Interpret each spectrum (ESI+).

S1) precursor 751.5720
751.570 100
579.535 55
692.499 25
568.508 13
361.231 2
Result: Best ion formula, uncertain: C41H81N2NaO6P+. Retention 365 s.

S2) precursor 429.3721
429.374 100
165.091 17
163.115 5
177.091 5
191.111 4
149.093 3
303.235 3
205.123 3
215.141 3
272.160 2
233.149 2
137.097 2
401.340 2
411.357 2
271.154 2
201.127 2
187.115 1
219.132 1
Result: Losses from the precursor: C2H4 to 401.340. Formula candidates: C29H49O2+ 0.68. Under C29H49O2+: main product ions: 401.340 C27H45O2+, 303.235 C20H31O2+, 205.123 C13H17O2+, 201.127 C14H17O+, 177.091 C11H13O2+, 165.091 C10H13O2+, 137.097 C9H13O+. Retention 397 s.

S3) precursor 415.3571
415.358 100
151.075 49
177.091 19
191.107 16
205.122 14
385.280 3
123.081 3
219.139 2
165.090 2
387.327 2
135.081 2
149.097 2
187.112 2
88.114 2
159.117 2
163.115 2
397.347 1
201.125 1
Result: Composition C28H47O2+; not identified further. This scan alone may not settle the call. (p = 0.91). Retention 395 s.
Peaks: 415.358 = precursor; 387.327 = C26H43O2+ loss of C2H4; 219.139 = C14H19O2+; 205.122 = C13H17O2+; 191.107 = C12H15O2+; 177.091 = C11H13O2+; 151.075 = C9H11O2+; 149.097 = C10H13O+; 135.081 = C9H11O+; 123.081 = C8H11O+

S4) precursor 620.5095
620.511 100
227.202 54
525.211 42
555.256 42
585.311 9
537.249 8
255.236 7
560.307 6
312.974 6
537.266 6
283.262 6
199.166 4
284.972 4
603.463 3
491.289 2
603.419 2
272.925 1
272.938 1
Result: Tentatively CCCCCCCCCCCC(=O)OCCOCCOCCOCCOCCOC(=O)CCCCCCCCCCC or a related isomer (C34H66O8, [M+NH4]+). Retention 322 s.

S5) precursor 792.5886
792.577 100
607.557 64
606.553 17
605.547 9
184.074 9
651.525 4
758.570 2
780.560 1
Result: Best ion formula, uncertain: C46H83NO7P+. Likely class: Glycerophospholipids. This scan alone may not settle the call. (p = 0.73). Retention 381 s.
Peaks: 184.074 = C5H15NO4P+

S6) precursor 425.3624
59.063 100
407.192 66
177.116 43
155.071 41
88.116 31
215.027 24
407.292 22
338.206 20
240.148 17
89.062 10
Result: Best ion formula, uncertain: C26H49O4+. Retention 336 s.

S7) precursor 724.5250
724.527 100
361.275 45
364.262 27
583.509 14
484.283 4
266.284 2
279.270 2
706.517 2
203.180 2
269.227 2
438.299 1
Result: Tentatively the lipid PE O-36:5 (C41H74NO7P, [M+H]+). (p = 0.59). Retention 396 s.
Peaks: 724.527 = precursor; 706.517 = C41H73NO6P+ loss of H2O; 583.509 = C39H67O3+; 484.283 = C25H43NO6P+; 361.275 = C23H37O3+; 279.270 = C19H35O+; 266.284 = C18H36N+; 203.180 = C15H23+

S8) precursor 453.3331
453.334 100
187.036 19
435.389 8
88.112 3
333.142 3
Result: Best ion formula, uncertain: C28H46NaO3+. This ion alone may not settle the call. (p = 0.70). Retention 321 s.
Peaks: 453.334 = precursor; 187.036 = C9H8NaO3+

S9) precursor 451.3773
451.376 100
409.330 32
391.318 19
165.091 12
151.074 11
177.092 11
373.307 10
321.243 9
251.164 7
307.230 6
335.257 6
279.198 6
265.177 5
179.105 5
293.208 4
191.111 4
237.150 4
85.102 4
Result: Losses from the precursor: C3H6 to 409.330. Formula candidates: C28H51O4+ 0.74. Under C28H51O4+: main product ions: 409.330 C25H45O4+, 391.318 C25H43O3+, 335.257 C21H35O3+, 321.243 C20H33O3+, 307.230 C19H31O3+, 279.198 C17H27O3+, 251.164 C15H23O3+, 237.150 C14H21O3+, 177.092 C11H13O2+, 165.091 C10H13O2+, 151.074 C9H11O2+, 85.102 C6H13+. Retention 334 s.

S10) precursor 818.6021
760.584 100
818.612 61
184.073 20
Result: Tentatively the lipid PC O-40:7 (C48H84NO7P, [M+H]+). (p = 0.70). Retention 404 s.
Peaks: 818.612 = precursor; 184.073 = C5H15NO4P+

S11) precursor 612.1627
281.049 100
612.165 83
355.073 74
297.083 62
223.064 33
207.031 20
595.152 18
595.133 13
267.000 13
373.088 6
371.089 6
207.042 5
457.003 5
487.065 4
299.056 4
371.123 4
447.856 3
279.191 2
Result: Formula candidates: C25H30N3O15+ 0.20. Retention 319 s.

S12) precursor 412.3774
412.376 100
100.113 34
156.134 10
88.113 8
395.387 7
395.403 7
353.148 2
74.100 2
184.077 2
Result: Formula candidates: C25H50NO3+ 0.53. If right, neutral C25H49NO3, [M+H]+. Under C25H50NO3+: fragments: 100.113 C6H14N+, 88.113 C5H14N+. Retention 316 s.

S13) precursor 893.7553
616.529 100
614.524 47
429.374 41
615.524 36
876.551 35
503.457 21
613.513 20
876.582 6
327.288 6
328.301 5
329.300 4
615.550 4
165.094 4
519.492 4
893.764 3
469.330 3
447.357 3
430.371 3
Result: Best ion formula, uncertain: C58H101O6+. Retention 330 s.

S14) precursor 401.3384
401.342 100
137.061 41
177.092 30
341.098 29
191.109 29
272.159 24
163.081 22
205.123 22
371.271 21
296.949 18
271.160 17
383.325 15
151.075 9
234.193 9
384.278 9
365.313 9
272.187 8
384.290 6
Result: No confident match or formula. Retention 362 s.

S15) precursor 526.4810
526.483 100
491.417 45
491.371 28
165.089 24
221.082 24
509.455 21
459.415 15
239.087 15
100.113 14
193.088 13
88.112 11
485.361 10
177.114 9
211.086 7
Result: Losses from the precursor: NH3 to 509.455. Low-mass fragments fit 100.113 C6H14N+, 88.112 C5H14N+. Retention 334 s.

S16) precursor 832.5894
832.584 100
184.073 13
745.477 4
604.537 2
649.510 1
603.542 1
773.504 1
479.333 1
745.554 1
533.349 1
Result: Tentatively the lipid PC 40:7 (C48H82NO8P, [M+H]+). This scan alone may not settle the call. (p = 0.62). Retention 364 s.
Peaks: 832.584 = precursor; 745.554 = C45H78O6P+ loss of C3H5NO2; 745.477 = C43H70O8P+ loss of C5H13N; 184.073 = C5H15NO4P+

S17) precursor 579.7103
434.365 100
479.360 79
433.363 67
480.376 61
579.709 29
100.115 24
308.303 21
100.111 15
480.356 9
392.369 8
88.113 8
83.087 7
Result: Low-mass fragments fit 100.111 C6H14N+, 88.113 C5H14N+. Retention 327 s.

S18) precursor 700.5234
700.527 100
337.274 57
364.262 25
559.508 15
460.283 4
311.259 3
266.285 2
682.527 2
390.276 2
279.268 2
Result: Tentatively the lipid PE O-34:3 (C39H74NO7P, [M+H]+). (p = 0.57). Retention 400 s.
Peaks: 700.527 = precursor; 559.508 = C37H67O3+; 460.283 = C23H43NO6P+; 337.274 = C21H37O3+; 311.259 = C19H35O3+; 266.285 = C18H36N+

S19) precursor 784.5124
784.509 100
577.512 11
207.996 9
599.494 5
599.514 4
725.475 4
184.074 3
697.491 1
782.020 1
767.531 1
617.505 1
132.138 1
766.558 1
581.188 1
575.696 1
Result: C40H76NNaO10P+; most likely C40H76NO10P as [M+Na]+. No structure assigned. Likely class: Glycerophospholipids. (p = 0.86). Retention 343 s.
Peaks: 784.509 = precursor; 132.138 = C7H18NO+

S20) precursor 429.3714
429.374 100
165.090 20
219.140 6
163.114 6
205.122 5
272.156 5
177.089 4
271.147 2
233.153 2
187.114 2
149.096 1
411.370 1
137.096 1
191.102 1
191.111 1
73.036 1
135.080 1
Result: Composition C29H49O2+; not identified further. This scan alone may not settle the call. Retention 344 s.

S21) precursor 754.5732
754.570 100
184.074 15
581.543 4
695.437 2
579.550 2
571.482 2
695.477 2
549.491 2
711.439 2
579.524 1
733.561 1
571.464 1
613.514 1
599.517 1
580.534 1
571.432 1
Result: Best ion formula, uncertain: C43H81NO7P+. (p = 0.73). Retention 383 s.
Peaks: 754.570 = precursor; 599.517 = C36H72O4P+; 580.534 = C36H70NO4+; 579.550 = C41H71O+; 549.491 = C35H65O4+

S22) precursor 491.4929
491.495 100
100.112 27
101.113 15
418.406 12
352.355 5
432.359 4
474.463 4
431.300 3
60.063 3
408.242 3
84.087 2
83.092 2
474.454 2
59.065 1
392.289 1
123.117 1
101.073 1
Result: C32H63N2O+; most likely C32H62N2O as [M+H]+. No structure assigned. (p = 0.79). Retention 323 s.
Peaks: 491.495 = precursor; 418.406 = C28H52NO+ loss of C4H11N; 352.355 = C23H46NO+; 100.112 = C6H14N+
Possible structures for C32H62N2O [M+H]+ (probability): 13% CCCCCCCCC=CCCCCCCCCCCCCC(=O)NC1CC(C)(C)NC(C)(C)C1 (in silico); 87% something else

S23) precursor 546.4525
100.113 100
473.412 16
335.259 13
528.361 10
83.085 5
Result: Low-mass fragments fit 100.113 C6H14N+, 83.085 C6H11+. Retention 322 s.

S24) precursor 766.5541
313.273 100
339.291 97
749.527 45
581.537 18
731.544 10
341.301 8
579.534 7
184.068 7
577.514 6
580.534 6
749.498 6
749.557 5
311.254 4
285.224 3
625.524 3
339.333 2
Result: C40H81NO10P+; most likely C40H77O10P as [M+NH4]+. No structure assigned. Likely class: Glycerophospholipids. (p = 0.88). Retention 325 s.
Peaks: 580.534 = C36H70NO4+; 579.534 = C37H71O4+; 339.291 = C21H39O3+; 313.273 = C19H37O3+

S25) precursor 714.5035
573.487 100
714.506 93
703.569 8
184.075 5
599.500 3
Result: Best ion formula, uncertain: C39H73NO8P+. (p = 0.80). Retention 352 s.
Peaks: 714.506 = precursor; 573.487 = C37H65O4+

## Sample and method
Source: Homo sapiens
This injection: material: subcutaneous adipose tissue; treatment: before acute exercise; method: QTOF positive mode
Dataset: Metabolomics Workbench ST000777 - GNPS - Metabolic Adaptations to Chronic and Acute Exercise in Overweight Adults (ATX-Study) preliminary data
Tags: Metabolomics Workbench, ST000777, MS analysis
